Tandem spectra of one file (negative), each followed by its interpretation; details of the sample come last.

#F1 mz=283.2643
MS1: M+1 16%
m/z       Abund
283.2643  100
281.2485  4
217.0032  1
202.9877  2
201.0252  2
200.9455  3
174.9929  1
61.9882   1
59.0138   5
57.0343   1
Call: Composition C18H35O2-; not identified further. It comes off at 2.6 min. Energy setting: 30.

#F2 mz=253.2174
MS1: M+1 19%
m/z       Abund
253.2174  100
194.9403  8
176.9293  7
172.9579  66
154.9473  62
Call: Best ion formula, uncertain: C16H29O2-. Much of the strong signal is not assigned to this ion. It comes off at 2.6 min. Energy setting: 30.

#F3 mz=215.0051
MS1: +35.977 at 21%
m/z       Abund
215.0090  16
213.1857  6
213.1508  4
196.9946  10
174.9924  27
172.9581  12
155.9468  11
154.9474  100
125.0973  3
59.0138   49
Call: Precursor loses C3H6 to 172.9581. Candidate ion formulas, none certain: C5H11O5S2-, score 0.60. Top candidate: [M-H]- of C5H12O5S2. If C5H11O5S2-: peaks explained: 196.9946 C5H9O4S2-, 172.9581 C2H5O5S2-, 154.9474 C2H3O4S2-, 59.0138 C2H3O2-. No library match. It comes off at 2.6 min. Energy setting: 30.

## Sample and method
Species: Homo sapiens
Mass spectrometer: Thermo Q Exactive Orbitrap
Clinical group: healthy control
Material: blood serum
This injection: treatment: C; sample source: Blood serum
Study: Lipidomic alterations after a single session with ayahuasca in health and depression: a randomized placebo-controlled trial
